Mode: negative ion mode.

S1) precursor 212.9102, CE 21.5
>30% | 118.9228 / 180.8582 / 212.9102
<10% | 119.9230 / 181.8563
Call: Likely inorganic or metal-containing ion. Eluted at 1777 s.

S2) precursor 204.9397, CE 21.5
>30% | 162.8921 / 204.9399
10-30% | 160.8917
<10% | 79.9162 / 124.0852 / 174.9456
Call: Likely inorganic or metal-containing ion. Eluted at 1775 s.

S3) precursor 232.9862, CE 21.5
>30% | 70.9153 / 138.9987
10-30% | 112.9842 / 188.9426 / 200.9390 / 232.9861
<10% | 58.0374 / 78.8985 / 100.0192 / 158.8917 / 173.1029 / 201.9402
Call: Likely inorganic or metal-containing ion. This scan alone may not settle the call. The spectrum may be mixed. Eluted at 1777 s.

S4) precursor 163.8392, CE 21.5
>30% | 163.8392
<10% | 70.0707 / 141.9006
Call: Likely inorganic or metal-containing ion. This scan alone may not settle the call. Eluted at 1777 s.

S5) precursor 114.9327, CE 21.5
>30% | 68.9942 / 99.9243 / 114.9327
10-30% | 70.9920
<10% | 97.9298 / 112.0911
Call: Likely inorganic or metal-containing ion. This scan alone may not settle the call. The spectrum may be mixed. Eluted at 1777 s.

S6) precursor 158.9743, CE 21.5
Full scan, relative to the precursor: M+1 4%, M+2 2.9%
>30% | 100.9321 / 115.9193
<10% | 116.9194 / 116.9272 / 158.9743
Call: Likely inorganic or metal-containing ion. Eluted at 1776 s.

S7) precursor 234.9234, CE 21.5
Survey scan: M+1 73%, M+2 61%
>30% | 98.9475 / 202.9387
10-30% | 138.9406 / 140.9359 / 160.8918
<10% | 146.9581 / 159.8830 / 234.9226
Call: Likely inorganic or metal-containing ion. Eluted at 1776 s.

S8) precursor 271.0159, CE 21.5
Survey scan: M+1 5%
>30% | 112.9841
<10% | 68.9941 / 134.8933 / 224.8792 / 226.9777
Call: Likely inorganic or metal-containing ion. Eluted at 1776 s.

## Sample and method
Organism: Solanum lycopersicum
Acquired on: Thermo Q Exactive Plus Orbitrap
Extract: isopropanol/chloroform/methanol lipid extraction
Strain: Moneymaker
Material: roots
Method: C30 reversed phase, negative mode
Treatment: control (no waterlogging)
Sample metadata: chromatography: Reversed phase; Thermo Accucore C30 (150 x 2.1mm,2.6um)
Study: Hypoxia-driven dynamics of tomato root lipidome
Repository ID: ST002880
